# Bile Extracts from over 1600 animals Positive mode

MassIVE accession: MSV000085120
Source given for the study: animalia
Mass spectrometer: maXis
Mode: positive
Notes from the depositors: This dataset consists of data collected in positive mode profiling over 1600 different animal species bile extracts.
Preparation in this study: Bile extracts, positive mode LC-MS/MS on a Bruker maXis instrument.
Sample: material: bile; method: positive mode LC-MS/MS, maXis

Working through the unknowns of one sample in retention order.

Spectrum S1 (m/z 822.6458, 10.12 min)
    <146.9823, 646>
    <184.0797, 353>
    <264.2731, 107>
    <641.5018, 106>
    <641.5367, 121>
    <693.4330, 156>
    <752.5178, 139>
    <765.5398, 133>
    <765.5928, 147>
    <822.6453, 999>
Tentative composition C46H89NNaO9+. A better scan would help confirm this.

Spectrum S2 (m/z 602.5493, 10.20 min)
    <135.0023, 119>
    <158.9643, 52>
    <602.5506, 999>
The ion is C37H73NNaO3+. Another ion of the same compound would help confirm this.

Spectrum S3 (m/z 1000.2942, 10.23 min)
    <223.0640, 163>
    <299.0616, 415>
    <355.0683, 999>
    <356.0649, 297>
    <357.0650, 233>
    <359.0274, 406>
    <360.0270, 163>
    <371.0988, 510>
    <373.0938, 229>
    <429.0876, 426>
Likely siloxane background ion.

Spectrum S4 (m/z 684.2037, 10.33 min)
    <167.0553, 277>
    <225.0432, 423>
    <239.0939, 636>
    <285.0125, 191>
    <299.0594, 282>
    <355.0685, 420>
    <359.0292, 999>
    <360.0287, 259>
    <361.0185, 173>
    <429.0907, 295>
Likely siloxane background ion.

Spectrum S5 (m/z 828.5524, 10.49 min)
    <146.9851, 999> [C4H4O4P+]
    <184.0745, 190> [C5H15NO4P+]
    <226.9527, 161>
    <623.5040, 184>
    <645.4838, 847>
    <646.4771, 311>
    <647.4938, 157>
    <769.4768, 421>
    <770.4772, 281> [C44H69NO8P+ (loss of C4H10)]
    <828.5566, 430> [precursor]
A weak lead: PC 40:9, C48H78NO8P, [M+H]+.

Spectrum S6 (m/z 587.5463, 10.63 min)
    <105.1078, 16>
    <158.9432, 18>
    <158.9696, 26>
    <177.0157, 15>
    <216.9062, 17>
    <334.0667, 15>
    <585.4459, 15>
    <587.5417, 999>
Likely inorganic or metal-containing ion. A better scan would help confirm this.

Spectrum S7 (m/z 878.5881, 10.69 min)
    <146.9823, 999> [C2H5NaO4P+]
    <216.9212, 214>
    <627.5267, 487>
    <628.5362, 248>
    <751.4904, 219>
    <751.5371, 366>
    <752.5222, 204>
    <808.5797, 302> [C44H84NNaO8P+ (loss of C3H2O2)]
    <810.5976, 678>
    <811.6080, 317> [C46H86NO8P+•]
Tentative composition C47H86NNaO10P+. Another ion of the same compound would help confirm this.

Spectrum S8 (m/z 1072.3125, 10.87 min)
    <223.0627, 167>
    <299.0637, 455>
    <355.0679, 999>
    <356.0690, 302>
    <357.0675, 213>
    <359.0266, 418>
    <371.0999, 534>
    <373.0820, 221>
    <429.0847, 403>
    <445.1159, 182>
Likely siloxane background ion.

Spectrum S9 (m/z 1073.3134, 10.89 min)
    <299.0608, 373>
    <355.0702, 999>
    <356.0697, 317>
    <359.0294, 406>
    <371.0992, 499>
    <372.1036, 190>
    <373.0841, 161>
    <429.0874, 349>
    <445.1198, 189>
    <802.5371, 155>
Likely siloxane background ion.

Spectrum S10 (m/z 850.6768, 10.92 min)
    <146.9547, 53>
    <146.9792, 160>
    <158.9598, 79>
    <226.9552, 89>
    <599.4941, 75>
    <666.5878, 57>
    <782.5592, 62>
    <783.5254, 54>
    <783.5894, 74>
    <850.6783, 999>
Tentative composition C48H93NNaO9+. Another ion of the same compound would help confirm this.

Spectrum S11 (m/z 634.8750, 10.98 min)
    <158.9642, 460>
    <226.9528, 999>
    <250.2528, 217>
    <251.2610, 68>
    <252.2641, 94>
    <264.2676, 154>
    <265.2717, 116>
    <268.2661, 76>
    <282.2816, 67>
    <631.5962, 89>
Likely inorganic or metal-containing ion. A better scan would help confirm this.

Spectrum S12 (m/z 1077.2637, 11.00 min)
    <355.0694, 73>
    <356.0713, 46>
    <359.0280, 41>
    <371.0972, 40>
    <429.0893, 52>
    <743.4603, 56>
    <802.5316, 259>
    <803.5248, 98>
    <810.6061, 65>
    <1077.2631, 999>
Likely siloxane background ion. A better scan would help confirm this.

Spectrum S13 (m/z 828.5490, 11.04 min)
    <146.9830, 999> [C2H5NaO4P+]
    <184.0706, 167>
    <226.9539, 229>
    <339.2874, 149> [C19H40NaO3+]
    <623.4999, 191>
    <645.4828, 951>
    <646.4883, 410>
    <769.4678, 350>
    <770.4595, 184>
    <828.5493, 440> [precursor]
Likely formula C46H80NO8P ([M+Na]+, ion C46H80NNaO8P+). Likely class: Glycerophospholipids.

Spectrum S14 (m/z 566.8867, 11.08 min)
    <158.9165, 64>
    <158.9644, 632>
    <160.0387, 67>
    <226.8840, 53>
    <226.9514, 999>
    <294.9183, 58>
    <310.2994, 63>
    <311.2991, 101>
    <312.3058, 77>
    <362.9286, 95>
Likely inorganic or metal-containing ion.

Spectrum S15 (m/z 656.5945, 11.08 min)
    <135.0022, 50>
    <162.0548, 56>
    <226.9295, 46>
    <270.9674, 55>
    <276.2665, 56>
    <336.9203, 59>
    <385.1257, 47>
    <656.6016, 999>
Tentative composition C41H79NNaO3+. Another ion of the same compound would help confirm this.

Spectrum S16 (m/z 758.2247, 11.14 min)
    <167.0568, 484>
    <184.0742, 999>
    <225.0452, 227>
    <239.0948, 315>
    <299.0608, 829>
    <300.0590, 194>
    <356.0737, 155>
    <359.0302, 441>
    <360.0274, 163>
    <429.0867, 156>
Likely siloxane background ion.

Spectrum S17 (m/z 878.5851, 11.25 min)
    <146.9832, 999> [C2H5NaO4P+]
    <226.9512, 285>
    <605.5458, 233>
    <627.5284, 400>
    <751.5270, 468>
    <752.5245, 285>
    <810.5101, 239>
    <810.6006, 889>
    <811.6022, 330>
    <812.6196, 236>
Tentative composition C47H86NNaO10P+. Another ion of the same compound would help confirm this.

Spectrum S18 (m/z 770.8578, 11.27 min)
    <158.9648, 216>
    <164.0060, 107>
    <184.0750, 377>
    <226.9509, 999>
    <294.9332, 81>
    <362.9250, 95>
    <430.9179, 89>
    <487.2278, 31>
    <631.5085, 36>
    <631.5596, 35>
Reads as salt cluster ion (C11H7O18F6Na10+).

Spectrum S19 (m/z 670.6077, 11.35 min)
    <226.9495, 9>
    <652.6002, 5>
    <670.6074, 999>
Likely inorganic or metal-containing ion. A better scan would help confirm this.

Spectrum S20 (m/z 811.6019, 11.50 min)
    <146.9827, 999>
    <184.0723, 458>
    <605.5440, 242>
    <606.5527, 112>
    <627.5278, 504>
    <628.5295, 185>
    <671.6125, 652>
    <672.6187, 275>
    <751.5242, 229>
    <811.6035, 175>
Tentative composition C46H85NO8P+. What was isolated is the M+1 isotope of that ion.

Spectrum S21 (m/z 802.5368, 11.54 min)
    <146.9839, 833> [C4H4O4P+]
    <184.0738, 508> [C5H15NO4P+]
    <597.4871, 149>
    <619.4693, 879>
    <620.4763, 302>
    <670.6104, 999>
    <671.6184, 102>
    <743.4595, 474>
    <744.4663, 186> [C42H67NO8P+ (loss of C4H10)]
    <802.5396, 327> [precursor]
Tentative composition C46H77NO8P+. Likely class: Glycerophospholipids.

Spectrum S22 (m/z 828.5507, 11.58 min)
    <146.9810, 999>
    <339.2864, 174> [C19H40NaO3+]
    <623.4985, 184>
    <645.4775, 935>
    <646.4768, 482>
    <647.4963, 119>
    <769.3943, 168>
    <769.4780, 539> [C43H71NaO8P+ (loss of C3H9N)]
    <770.4916, 203> [C43H72NaO8P+•]
    <828.5482, 330> [precursor]
Tentative composition C46H80NNaO8P+. Likely class: Glycerophospholipids.

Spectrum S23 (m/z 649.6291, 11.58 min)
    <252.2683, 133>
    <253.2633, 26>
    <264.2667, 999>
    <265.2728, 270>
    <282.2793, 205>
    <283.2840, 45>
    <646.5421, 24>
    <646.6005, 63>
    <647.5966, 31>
The ion is C42H82NO3+. What was isolated is the M+1 isotope of that ion.

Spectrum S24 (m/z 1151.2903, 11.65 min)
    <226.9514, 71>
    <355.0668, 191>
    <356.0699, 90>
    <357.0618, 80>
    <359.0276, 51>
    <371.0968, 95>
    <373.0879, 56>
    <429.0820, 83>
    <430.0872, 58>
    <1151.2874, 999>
Likely siloxane background ion.

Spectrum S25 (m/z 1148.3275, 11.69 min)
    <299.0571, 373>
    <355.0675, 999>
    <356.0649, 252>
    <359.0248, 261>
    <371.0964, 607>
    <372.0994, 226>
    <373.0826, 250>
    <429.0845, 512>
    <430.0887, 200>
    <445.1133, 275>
Likely siloxane background ion.

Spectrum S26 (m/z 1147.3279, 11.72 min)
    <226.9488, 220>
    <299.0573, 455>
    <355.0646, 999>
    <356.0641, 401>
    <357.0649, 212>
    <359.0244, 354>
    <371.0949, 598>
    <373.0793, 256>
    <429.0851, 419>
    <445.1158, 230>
Likely siloxane background ion.

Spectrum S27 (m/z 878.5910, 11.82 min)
    <146.9839, 823> [C4H4O4P+]
    <158.9639, 462>
    <226.9548, 718>
    <270.9773, 304>
    <627.5325, 597>
    <628.5392, 240> [C35H76NNaO4P+]
    <751.5016, 472>
    <810.5149, 322>
    <810.6046, 999>
    <811.6027, 353>
Tentative composition C47H86NNaO10P+. Another ion of the same compound would help confirm this.

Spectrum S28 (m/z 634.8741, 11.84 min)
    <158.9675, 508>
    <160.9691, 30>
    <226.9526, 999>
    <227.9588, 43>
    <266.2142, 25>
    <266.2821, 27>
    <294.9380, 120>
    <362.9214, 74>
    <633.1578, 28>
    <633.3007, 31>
Likely inorganic or metal-containing ion.

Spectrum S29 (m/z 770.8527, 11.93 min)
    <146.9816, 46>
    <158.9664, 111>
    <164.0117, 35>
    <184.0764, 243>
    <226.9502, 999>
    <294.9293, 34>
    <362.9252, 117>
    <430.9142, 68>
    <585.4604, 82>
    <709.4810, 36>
Reads as salt cluster ion (C11H7O18F6Na10+). A better scan would help confirm this.

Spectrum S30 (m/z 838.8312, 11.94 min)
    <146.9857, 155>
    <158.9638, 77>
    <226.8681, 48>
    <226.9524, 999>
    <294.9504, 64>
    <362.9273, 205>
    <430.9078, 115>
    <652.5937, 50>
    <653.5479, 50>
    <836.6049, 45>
Reads as salt cluster ion (C12H8O20F6Na11+). A better scan would help confirm this.

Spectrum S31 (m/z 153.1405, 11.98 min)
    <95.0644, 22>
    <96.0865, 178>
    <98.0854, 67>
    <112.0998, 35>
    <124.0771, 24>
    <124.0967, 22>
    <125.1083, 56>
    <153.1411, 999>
Low-mass fragments fit 125.1083 C7H13N2+.

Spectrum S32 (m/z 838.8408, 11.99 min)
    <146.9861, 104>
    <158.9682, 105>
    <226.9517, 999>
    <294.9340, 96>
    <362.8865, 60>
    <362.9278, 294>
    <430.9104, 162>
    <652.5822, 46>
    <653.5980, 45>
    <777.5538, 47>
Reads as salt cluster ion (C12H8O20F6Na11+).

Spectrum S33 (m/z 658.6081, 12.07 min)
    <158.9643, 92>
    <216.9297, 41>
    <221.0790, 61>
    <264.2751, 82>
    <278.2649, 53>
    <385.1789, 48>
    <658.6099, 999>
Tentative composition C43H80NO3+. A better scan would help confirm this.

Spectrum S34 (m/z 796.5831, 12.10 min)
    <146.9856, 641> [C4H4O4P+]
    <164.0113, 149> [C4H7NO4P+]
    <184.0755, 999> [C12H10NO+]
    <226.9501, 136>
    <613.5269, 179>
    <619.4685, 208> [C34H68O7P+]
    <655.5107, 143> [C38H72O6P+]
    <658.6225, 244>
    <725.5526, 137> [C42H78O7P+ (loss of C3H5NO)]
    <796.5737, 158>
Tentative composition C45H83NO8P+.
